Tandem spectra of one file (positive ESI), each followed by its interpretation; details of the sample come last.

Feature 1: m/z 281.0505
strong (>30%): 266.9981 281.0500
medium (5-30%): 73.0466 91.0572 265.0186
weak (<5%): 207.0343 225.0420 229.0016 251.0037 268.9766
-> Likely siloxane background ion. It comes off at 1352 s.

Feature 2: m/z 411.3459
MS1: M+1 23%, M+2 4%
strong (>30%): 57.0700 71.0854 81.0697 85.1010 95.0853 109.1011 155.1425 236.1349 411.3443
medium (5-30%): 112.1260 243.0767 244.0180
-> Best ion formula, uncertain: C25H47O4+. It comes off at 1338 s.
Annotated peaks: 57.0700: C4H9+; 71.0854: C5H11+; 81.0697: C6H9+; 85.1010: C6H13+; 95.0853: C7H11+; 109.1011: C8H13+; 155.1425: C10H19O+; 411.3443: C25H47O4+ precursor

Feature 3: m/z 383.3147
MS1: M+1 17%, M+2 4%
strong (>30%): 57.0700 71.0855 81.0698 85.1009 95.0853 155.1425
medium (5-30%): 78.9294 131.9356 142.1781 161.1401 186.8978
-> Tentative formulas, best first: C23H43O4+ 0.87. Top candidate: [M+H]+ of C23H42O4. If C23H43O4+: assigned ions: 155.1425 C10H19O+, 95.0853 C7H11+, 85.1009 C6H13+, 81.0698 C6H9+, 71.0855 C5H11+, 57.0700 C4H9+. It comes off at 1325 s.

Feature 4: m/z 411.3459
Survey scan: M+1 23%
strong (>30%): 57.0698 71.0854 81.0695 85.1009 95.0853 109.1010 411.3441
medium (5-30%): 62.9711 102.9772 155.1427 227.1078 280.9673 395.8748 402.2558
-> Best ion formula, uncertain: C25H47O4+. It comes off at 1352 s.
Annotated peaks: 57.0698: C4H9+; 71.0854: C5H11+; 81.0695: C6H9+; 85.1009: C6H13+; 95.0853: C7H11+; 109.1010: C8H13+; 155.1427: C10H19O+; 411.3441: C25H47O4+ precursor

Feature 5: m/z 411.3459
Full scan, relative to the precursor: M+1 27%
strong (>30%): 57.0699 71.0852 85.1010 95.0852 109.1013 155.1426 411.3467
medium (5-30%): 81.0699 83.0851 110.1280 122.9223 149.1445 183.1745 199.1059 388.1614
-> Best ion formula, uncertain: C25H47O4+. It comes off at 1332 s.
Annotated peaks: 57.0699: C4H9+; 71.0852: C5H11+; 81.0699: C6H9+; 83.0851: C6H11+; 85.1010: C6H13+; 95.0852: C7H11+; 109.1013: C8H13+; 155.1426: C10H19O+; 183.1745: C12H23O+; 411.3467: C25H47O4+ precursor

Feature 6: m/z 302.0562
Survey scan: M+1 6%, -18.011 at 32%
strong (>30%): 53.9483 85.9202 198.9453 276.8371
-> Likely inorganic or metal-containing ion. It comes off at 1338 s.

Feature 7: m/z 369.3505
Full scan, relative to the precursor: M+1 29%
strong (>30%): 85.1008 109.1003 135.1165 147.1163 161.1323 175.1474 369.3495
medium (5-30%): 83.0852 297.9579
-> Tentatively Cholesterol, CC(C)CCCC(C)C1CCC2C3CC=C4CC(O)CCC4(C)C3CCC12C or a related isomer (C27H46O, [M+H-H2O]+). It comes off at 1367 s.
Annotated peaks: 83.0852: C6H11+; 85.1008: C6H13+; 109.1003: C8H13+; 135.1165: C10H15+; 147.1163: C11H15+; 161.1323: C12H17+; 175.1474: C13H19+ (loss of C14H26); 369.3495: C27H45+ precursor
Chance of each structure: Cholesterol, CC(C)CCCC(C)C1CCC2C3CC=C4CC(O)CCC4(C)C3CCC12C as [M+H-H2O]+, p=15%; CC(C)=CCCC(C)C1CCC2C3CC=C4CCCCC4(C)C3CCC12C as [M+H]+, p=3%; something else, p=82%

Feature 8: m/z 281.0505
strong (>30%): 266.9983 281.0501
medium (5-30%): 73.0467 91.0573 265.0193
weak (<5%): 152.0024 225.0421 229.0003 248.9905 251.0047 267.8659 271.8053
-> Likely siloxane background ion. It comes off at 1339 s.

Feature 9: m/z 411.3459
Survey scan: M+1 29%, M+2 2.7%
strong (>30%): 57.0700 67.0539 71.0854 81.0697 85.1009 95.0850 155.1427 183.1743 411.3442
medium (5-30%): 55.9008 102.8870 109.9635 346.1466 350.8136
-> Best ion formula, uncertain: C25H47O4+. It comes off at 1365 s.
Annotated peaks: 57.0700: C4H9+; 67.0539: C5H7+; 71.0854: C5H11+; 81.0697: C6H9+; 85.1009: C6H13+; 95.0850: C7H11+; 155.1427: C10H19O+; 183.1743: C12H23O+; 411.3442: C25H47O4+ precursor

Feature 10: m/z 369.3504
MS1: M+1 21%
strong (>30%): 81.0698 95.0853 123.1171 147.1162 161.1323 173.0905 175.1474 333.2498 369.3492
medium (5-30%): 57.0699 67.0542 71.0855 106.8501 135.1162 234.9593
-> Tentatively 5-beta-cholestan-3-beta,6-beta-diol, CC(C)CCCC(C)C1CCC2C3CC(O)C4CC(O)CCC4(C)C3CCC12C or a related isomer (C27H48O2, [M+H-2H2O]+). It comes off at 1344 s.
Annotated peaks: 57.0699: C4H9+; 67.0542: C5H7+; 71.0855: C5H11+; 81.0698: C6H9+; 95.0853: C7H11+; 123.1171: C9H15+; 135.1162: C10H15+; 147.1162: C11H15+; 161.1323: C12H17+; 175.1474: C13H19+ (loss of C14H26); 369.3492: C27H45+ precursor

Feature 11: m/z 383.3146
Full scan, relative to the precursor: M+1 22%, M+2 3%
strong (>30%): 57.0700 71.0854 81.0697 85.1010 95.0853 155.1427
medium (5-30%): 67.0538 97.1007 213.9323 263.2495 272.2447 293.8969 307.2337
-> Tentative formulas, best first: C23H43O4+ 0.84. Top candidate: [M+H]+ of C23H42O4. If C23H43O4+: peaks explained: 155.1427 C10H19O+, 97.1007 C7H13+, 95.0853 C7H11+, 85.1010 C6H13+, 81.0697 C6H9+, 71.0854 C5H11+, 67.0538 C5H7+, 57.0700 C4H9+. It comes off at 1351 s.

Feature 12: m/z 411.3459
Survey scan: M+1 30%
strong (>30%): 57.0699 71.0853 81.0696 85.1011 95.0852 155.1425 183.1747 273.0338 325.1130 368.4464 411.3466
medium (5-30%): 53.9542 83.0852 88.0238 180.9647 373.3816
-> Best ion formula, uncertain: C25H47O4+. It comes off at 1345 s.
Annotated peaks: 57.0699: C4H9+; 71.0853: C5H11+; 81.0696: C6H9+; 83.0852: C6H11+; 85.1011: C6H13+; 95.0852: C7H11+; 155.1425: C10H19O+; 183.1747: C12H23O+; 411.3466: C25H47O4+ precursor

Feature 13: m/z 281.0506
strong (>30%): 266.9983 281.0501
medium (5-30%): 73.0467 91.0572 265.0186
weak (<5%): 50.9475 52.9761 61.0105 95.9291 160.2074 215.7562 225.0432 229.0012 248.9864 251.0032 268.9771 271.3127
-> Likely siloxane background ion. It comes off at 1333 s.

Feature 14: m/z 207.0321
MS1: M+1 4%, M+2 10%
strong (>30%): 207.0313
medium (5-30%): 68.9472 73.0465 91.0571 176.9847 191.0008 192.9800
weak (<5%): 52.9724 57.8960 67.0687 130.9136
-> Likely metal adduct ion. It comes off at 1350 s.

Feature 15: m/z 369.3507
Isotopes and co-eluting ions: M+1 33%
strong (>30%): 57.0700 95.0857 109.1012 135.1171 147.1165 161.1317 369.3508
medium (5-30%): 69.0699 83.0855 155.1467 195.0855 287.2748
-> Tentatively 5-beta-cholestan-3-beta,6-beta-diol, CC(C)CCCC(C)C1CCC2C3CC(O)C4CC(O)CCC4(C)C3CCC12C or a related isomer (C27H48O2, [M+H-2H2O]+). It comes off at 1354 s.
Annotated peaks: 57.0700: C4H9+; 69.0699: C5H9+; 83.0855: C6H11+; 95.0857: C7H11+; 109.1012: C8H13+; 135.1171: C10H15+; 147.1165: C11H15+; 161.1317: C12H17+; 369.3508: C27H45+ precursor

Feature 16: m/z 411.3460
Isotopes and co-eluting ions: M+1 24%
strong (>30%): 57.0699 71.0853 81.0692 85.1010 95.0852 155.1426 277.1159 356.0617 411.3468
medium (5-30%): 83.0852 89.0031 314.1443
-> Best ion formula, uncertain: C25H47O4+. It comes off at 1358 s.
Annotated peaks: 57.0699: C4H9+; 71.0853: C5H11+; 81.0692: C6H9+; 83.0852: C6H11+; 85.1010: C6H13+; 95.0852: C7H11+; 155.1426: C10H19O+; 411.3468: C25H47O4+ precursor

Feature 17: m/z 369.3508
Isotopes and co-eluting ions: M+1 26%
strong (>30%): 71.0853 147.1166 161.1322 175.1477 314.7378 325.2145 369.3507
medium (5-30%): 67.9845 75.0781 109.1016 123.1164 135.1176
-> Best ion formula, uncertain: C27H45+. It comes off at 1360 s.
Annotated peaks: 71.0853: C5H11+; 109.1016: C8H13+; 123.1164: C9H15+; 147.1166: C11H15+; 161.1322: C12H17+; 175.1477: C13H19+ (loss of C14H26); 369.3507: C27H45+ precursor
Chance of each structure: CC(C)CCCC(C)C1CCC2C3C=CC4=CCCCC4(C)C3CCC12C as [M+H]+, p=22%; 9,10-seco-5,7,10(19)-cholestatriene, C=C1CCCCC1=CC=C1CCCC2(C)C1CCC2C(C)CCCC(C)C as [M+H]+, p=18%; Cholesterol, CC(C)CCCC(C)C1CCC2C3CC=C4CC(O)CCC4(C)C3CCC12C as [M+H-H2O]+, p=7%; C=C(CCCC(C)C)C1CCC2C3CC=C4CCCCC4(C)C3CCC12C as [M+H]+, p=5%; CC(C)CCCC(C)C1C(O)CC2C3CC=C4CCCCC4(C)C3CCC21C as [M+H-H2O]+, p=4%; something else, p=44%

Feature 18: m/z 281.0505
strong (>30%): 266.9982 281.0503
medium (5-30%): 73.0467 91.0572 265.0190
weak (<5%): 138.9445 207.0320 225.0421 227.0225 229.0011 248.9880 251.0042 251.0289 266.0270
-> Likely siloxane background ion. It comes off at 1346 s.

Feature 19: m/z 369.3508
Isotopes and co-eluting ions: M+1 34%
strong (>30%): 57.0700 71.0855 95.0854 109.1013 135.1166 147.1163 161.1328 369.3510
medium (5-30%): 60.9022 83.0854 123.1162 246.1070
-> Tentatively 5-beta-cholestan-3-beta,6-beta-diol, CC(C)CCCC(C)C1CCC2C3CC(O)C4CC(O)CCC4(C)C3CCC12C or a related isomer (C27H48O2, [M+H-2H2O]+). Class: Steroids and steroid derivatives. It comes off at 1329 s.
Annotated peaks: 57.0700: C4H9+; 71.0855: C5H11+; 83.0854: C6H11+; 95.0854: C7H11+; 109.1013: C8H13+; 123.1162: C9H15+; 135.1166: C10H15+; 147.1163: C11H15+; 161.1328: C12H17+; 369.3510: C27H45+ precursor

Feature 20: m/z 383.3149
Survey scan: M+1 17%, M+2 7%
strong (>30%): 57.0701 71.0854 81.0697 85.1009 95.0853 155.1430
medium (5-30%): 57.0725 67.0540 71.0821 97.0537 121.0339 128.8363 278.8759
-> Ion formula C23H43O4+; adduct and structure open. It comes off at 1370 s.
Annotated peaks: 57.0701: C4H9+; 67.0540: C5H7+; 71.0854: C5H11+; 81.0697: C6H9+; 85.1009: C6H13+; 95.0853: C7H11+; 155.1430: C10H19O+

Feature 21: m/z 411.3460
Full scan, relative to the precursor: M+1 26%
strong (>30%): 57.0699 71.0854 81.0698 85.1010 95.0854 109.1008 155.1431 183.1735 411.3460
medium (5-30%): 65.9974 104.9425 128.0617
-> Best ion formula, uncertain: C25H47O4+. It comes off at 1325 s.
Annotated peaks: 57.0699: C4H9+; 71.0854: C5H11+; 81.0698: C6H9+; 85.1010: C6H13+; 95.0854: C7H11+; 109.1008: C8H13+; 128.0617: C10H8+•; 155.1431: C10H19O+; 183.1735: C12H23O+; 411.3460: C25H47O4+ precursor

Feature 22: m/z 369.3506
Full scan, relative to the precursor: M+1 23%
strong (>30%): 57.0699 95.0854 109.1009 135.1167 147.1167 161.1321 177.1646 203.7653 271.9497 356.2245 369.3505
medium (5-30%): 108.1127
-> Best ion formula, uncertain: C27H45+. It comes off at 1337 s.
Annotated peaks: 57.0699: C4H9+; 95.0854: C7H11+; 109.1009: C8H13+; 135.1167: C10H15+; 147.1167: C11H15+; 161.1321: C12H17+; 369.3505: C27H45+ precursor
Chance of each structure: 9,10-seco-5,7,10(19)-cholestatriene, C=C1CCCCC1=CC=C1CCCC2(C)C1CCC2C(C)CCCC(C)C as [M+H]+, p=11%; Cholesterol, CC(C)CCCC(C)C1CCC2C3CC=C4CC(O)CCC4(C)C3CCC12C as [M+H-H2O]+, p=5%; 5alpha-cholest-7-en-3beta-ol, CC(C)CCCC(C)C1CCC2C3=CCC4CC(O)CCC4(C)C3CCC21C as [M+H-H2O]+, p=4%; something else, p=80%

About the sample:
Source: Homo sapiens
MS platform: Thermo Q Exactive Orbitrap
Run details: genotype: wild type; strain: A549; method: reversed phase C18, positive mode; time: 24 hours; material: lung cancer cells; treatment: 10pc FBS and [U-13C6] glucose
Project: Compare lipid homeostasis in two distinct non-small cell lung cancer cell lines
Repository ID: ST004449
